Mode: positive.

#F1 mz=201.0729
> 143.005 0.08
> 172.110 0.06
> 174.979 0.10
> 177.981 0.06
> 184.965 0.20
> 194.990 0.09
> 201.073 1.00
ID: Likely inorganic or metal-containing ion. A better scan would help confirm this. tR 66 s.

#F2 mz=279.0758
> 118.998 0.04
> 135.103 0.03
> 138.053 0.03
> 146.086 0.20
> 153.089 0.04
> 154.072 0.08
> 163.030 0.11
> 181.040 0.09
> 189.038 0.04
> 207.054 0.08 "C13H7N2O+ (C3H4O2 lost)"
> 209.071 0.05 "C13H9N2O+ (C3H2O2 lost)"
> 225.066 0.08 "C13H9N2O2+ (C3H2O lost)"
> 231.055 0.07
> 233.069 0.29 "C15H9N2O+ (CH2O2 lost)"
> 233.118 0.04
> 234.954 0.03
> 237.061 0.13
> 238.066 0.04
> 249.126 0.03
> 251.080 1.00 "C15H11N2O2+ (CO lost)"
> 252.081 0.05
> 279.075 0.74 "C16H11N2O3+ precursor"
ID: Best ion formula, uncertain: C16H11N2O3+. A better scan would help confirm this. tR 57 s.

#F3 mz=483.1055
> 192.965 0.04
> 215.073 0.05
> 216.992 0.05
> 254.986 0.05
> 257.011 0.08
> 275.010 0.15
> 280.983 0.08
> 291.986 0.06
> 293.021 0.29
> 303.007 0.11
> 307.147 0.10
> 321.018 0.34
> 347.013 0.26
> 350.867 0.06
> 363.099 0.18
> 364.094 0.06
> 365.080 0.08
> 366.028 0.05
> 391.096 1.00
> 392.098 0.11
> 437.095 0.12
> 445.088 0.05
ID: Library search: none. Candidate ion formulas, none certain: C21H24O11P+ (97% of fragment height). tR 60 s.

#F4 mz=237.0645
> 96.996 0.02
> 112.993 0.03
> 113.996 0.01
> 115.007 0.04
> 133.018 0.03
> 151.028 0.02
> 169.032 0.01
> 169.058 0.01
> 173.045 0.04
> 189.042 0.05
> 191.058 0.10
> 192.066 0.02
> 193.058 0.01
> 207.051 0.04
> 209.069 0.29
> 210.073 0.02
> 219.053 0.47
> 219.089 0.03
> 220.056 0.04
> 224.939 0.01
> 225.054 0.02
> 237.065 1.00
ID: Likely metal adduct ion. tR 52 s.

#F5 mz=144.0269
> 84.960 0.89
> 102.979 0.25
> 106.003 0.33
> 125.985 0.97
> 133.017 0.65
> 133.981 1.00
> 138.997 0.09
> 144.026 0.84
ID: Likely inorganic or metal-containing ion. A better scan would help confirm this. tR 63 s.

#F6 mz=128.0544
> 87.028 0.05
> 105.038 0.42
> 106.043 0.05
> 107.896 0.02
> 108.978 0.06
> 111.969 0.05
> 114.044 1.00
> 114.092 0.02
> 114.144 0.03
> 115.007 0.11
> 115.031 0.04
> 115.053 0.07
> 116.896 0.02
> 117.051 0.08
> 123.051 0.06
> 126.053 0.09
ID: Best ion formula, uncertain: C6H10NS+. A better scan would help confirm this. Much of the strong signal is not assigned to this ion. tR 57 s.

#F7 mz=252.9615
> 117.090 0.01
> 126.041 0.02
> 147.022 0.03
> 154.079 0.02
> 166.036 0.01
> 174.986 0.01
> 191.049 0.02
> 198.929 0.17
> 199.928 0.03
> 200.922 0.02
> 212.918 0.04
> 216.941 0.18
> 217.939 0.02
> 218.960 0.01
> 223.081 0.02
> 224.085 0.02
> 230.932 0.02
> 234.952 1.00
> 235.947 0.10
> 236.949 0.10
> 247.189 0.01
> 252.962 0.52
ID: Likely inorganic or metal-containing ion. tR 64 s.

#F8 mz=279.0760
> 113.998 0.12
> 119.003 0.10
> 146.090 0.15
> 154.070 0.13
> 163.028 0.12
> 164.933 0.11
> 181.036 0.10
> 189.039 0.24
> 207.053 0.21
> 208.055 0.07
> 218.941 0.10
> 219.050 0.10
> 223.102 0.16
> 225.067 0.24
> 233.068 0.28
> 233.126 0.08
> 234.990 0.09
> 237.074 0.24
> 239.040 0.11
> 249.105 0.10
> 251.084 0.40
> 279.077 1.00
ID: Best ion formula, uncertain: C16H11N2O3+. A better scan would help confirm this. tR 58 s.

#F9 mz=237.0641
> 112.993 0.02
> 115.006 0.02
> 131.002 0.01
> 133.020 0.02
> 147.033 0.02
> 147.055 0.01
> 151.027 0.05
> 165.036 0.01
> 171.037 0.01
> 173.049 0.05
> 189.044 0.08
> 191.059 0.19 "C13H7N2+ (CH2O2 lost)"
> 192.060 0.02
> 207.056 0.04 "C13H7N2O+ (CH2O lost)"
> 208.059 0.01
> 209.073 0.16 "C13H9N2O+ (CO lost)"
> 219.053 0.51
> 219.091 0.02
> 219.206 0.01
> 219.872 0.01
> 220.063 0.02
> 237.065 1.00 "C14H9N2O2+ precursor"
ID: Likely formula C14H8N2O2 ([M+H]+, ion C14H9N2O2+). A better scan would help confirm this. tR 50 s.
Structure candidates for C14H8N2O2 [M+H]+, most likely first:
- 0.20 O=c1[nH]c2cc3c4c(cccc4c2[nH]c1=O)C=C3
- 0.08 O=c1ccc2nc(O)cc3c4ccccc4n1c23
- 0.06 O=c1cccc(C#CC#Cc2cccc(=O)[nH]2)[nH]1
- 0.66 not listed

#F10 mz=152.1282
> 87.030 0.05
> 89.059 0.02
> 96.034 0.08
> 105.039 0.18
> 114.043 0.05
> 115.007 0.05
> 117.092 0.61 "C6H13O2+ (H2O + NH3 lost)"
> 118.093 0.05
> 123.048 0.03
> 124.048 0.02
> 125.000 0.02
> 125.054 0.14
> 125.148 0.03
> 133.019 0.06
> 134.059 0.13
> 135.102 1.00 "C6H15O3+ (NH3 lost)"
> 135.153 0.02
> 136.104 0.03
> 141.047 0.03
> 145.993 0.03
> 149.020 0.02
> 152.126 0.10
ID: Likely formula C6H14O3 ([M+NH4]+, ion C6H18NO3+). A better scan would help confirm this. tR 56 s.
Structure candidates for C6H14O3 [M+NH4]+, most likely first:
- 0.12 1,1'-oxydi-2-propanol, CC(O)COCC(C)O
- 0.09 2-(2-Ethoxyethoxy)ethanol, CCOCCOCCO
- 0.79 not listed

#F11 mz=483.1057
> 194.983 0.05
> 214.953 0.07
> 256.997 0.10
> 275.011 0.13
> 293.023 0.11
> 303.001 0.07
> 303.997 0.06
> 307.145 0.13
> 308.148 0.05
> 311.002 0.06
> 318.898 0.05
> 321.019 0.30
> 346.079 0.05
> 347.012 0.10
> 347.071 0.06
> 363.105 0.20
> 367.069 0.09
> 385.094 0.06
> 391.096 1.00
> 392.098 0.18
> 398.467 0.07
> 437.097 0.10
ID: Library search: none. Candidate ion formulas, none certain: C20H23N2O10S+ (93% of fragment height). Mass differences fit CH2O2 to 437.097. tR 61 s.

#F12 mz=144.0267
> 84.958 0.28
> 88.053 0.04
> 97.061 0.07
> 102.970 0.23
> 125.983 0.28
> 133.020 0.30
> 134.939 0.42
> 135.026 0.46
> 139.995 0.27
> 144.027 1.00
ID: Likely inorganic or metal-containing ion. A better scan would help confirm this. tR 61 s.

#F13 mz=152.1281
> 78.024 0.02
> 96.032 0.10
> 105.040 0.10
> 112.991 0.02
> 114.044 0.19
> 115.009 0.01
> 116.046 0.03
> 117.092 0.26 "C6H13O2+ (H2O + NH3 lost)"
> 118.094 0.06
> 118.116 0.02
> 119.037 0.02
> 125.055 0.15
> 133.016 0.09
> 133.053 0.02
> 133.083 0.02
> 134.018 0.01
> 134.062 0.09
> 135.017 0.03
> 135.102 1.00 "C6H15O3+ (NH3 lost)"
> 145.990 0.02
> 152.128 0.11 "C6H18NO3+ precursor"
ID: Likely formula C6H14O3 ([M+NH4]+, ion C6H18NO3+). A better scan would help confirm this. tR 55 s.
Structure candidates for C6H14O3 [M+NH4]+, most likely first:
- 0.12 1,1'-oxydi-2-propanol, CC(O)COCC(C)O
- 0.09 2-(2-Ethoxyethoxy)ethanol, CCOCCOCCO
- 0.79 not listed

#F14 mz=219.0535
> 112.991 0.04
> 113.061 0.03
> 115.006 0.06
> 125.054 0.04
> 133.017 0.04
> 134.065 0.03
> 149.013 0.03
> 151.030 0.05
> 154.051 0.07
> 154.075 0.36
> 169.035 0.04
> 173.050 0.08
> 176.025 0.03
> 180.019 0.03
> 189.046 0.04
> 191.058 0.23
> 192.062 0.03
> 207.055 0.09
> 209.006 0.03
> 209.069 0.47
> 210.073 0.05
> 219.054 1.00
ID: Likely metal adduct ion. tR 67 s.

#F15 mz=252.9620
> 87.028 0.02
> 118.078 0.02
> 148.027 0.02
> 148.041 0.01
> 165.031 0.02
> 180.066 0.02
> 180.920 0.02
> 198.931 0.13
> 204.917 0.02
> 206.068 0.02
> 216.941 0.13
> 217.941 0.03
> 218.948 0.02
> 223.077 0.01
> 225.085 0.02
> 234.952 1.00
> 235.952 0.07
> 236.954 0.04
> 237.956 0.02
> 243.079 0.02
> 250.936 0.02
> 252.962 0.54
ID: Likely inorganic or metal-containing ion. tR 65 s.

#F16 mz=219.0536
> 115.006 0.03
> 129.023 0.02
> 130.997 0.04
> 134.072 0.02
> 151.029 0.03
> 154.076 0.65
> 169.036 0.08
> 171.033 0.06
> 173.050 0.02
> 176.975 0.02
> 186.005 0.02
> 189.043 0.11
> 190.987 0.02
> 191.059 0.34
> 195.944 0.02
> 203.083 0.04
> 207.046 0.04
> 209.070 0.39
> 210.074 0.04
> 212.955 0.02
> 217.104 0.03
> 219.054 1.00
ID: Probably not a sample metabolite as such: calcium adduct ion, CaC7H15O5+. A better scan would help confirm this. tR 66 s.

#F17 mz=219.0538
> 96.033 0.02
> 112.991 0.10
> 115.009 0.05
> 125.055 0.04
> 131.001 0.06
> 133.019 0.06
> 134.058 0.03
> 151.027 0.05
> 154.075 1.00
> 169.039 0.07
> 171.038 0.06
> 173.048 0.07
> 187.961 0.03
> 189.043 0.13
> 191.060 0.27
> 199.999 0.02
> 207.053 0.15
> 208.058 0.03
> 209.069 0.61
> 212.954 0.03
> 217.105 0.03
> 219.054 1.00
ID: Probably not a sample metabolite as such: calcium adduct ion, CaC7H15O5+. A better scan would help confirm this. tR 65 s.

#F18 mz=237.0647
> 113.998 0.02
> 115.005 0.02
> 116.993 0.01
> 129.991 0.01
> 133.017 0.03
> 134.995 0.01
> 151.028 0.03
> 167.022 0.02
> 171.031 0.03
> 173.047 0.06
> 189.043 0.03
> 191.059 0.12 "C13H7N2+ (CH2O2 lost)"
> 207.056 0.04 "C13H7N2O+ (CH2O lost)"
> 209.069 0.33 "C13H9N2O+ (CO lost)"
> 209.124 0.01
> 218.943 0.01
> 219.054 0.62
> 220.057 0.02
> 223.962 0.01
> 227.078 0.01
> 231.185 0.02
> 237.064 1.00 "C14H9N2O2+ precursor"
ID: Likely formula C14H8N2O2 ([M+H]+, ion C14H9N2O2+). A better scan would help confirm this. tR 54 s.
Structure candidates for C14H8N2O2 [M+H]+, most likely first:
- 0.20 O=c1[nH]c2cc3c4c(cccc4c2[nH]c1=O)C=C3
- 0.08 O=c1ccc2nc(O)cc3c4ccccc4n1c23
- 0.06 O=c1cccc(C#CC#Cc2cccc(=O)[nH]2)[nH]1
- 0.66 not listed

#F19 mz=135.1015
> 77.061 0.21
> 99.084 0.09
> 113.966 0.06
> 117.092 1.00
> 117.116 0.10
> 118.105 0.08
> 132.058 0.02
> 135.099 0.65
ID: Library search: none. Candidate ion formulas, none certain: C6H15O3+ (54% of fragment height). The first would be C6H14O3 as [M+H]+. If C6H15O3+: fragments: 117.092 C6H13O2+, 77.061 C3H9O2+. Mass differences fit H2O to 117.092. tR 52 s.

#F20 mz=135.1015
> 89.058 0.08 "C4H9O2+ (C2H6O lost)"
> 95.074 0.11
> 99.121 0.07
> 117.092 1.00 "C6H13O2+ (H2O lost)"
> 118.093 0.20
> 135.101 0.48 "C6H15O3+ precursor"
ID: Likely formula C6H14O3 ([M+H]+, ion C6H15O3+). tR 51 s.

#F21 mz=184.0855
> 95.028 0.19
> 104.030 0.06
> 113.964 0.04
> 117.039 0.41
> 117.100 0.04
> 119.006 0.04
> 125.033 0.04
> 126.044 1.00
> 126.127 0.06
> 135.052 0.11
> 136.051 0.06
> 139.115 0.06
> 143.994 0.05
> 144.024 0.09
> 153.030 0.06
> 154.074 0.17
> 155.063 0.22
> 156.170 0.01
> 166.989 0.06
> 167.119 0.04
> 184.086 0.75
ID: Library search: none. No formula scored well. Mass differences fit CH2O to 154.074. tR 55 s.

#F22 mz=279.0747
> 126.044 0.06
> 141.050 0.05
> 145.017 0.05
> 146.087 0.16
> 147.088 0.06
> 154.075 0.09
> 163.028 0.07
> 181.039 0.07
> 189.044 0.09
> 189.083 0.06
> 191.156 0.04
> 207.053 0.24 "C13H7N2O+ (C3H4O2 lost)"
> 219.056 0.16
> 225.063 0.17
> 226.068 0.06
> 233.068 0.18
> 237.064 0.16 "C14H9N2O2+ (C2H2O lost)"
> 239.079 0.04
> 251.082 1.00 "C15H11N2O2+ (CO lost)"
> 252.080 0.06
> 252.096 0.04
> 279.075 0.62 "C16H11N2O3+ precursor"
ID: Best ion formula, uncertain: C16H11N2O3+. A better scan would help confirm this. tR 54 s.

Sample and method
Source: Homo sapiens
Instrument: maXis
Clinical group: healthy
Method: C18 reverse phase, ESI positive, maXis
Extract: ethanol-water 1:1
Material: facial skin swab
Dataset: Shiseido skin samples
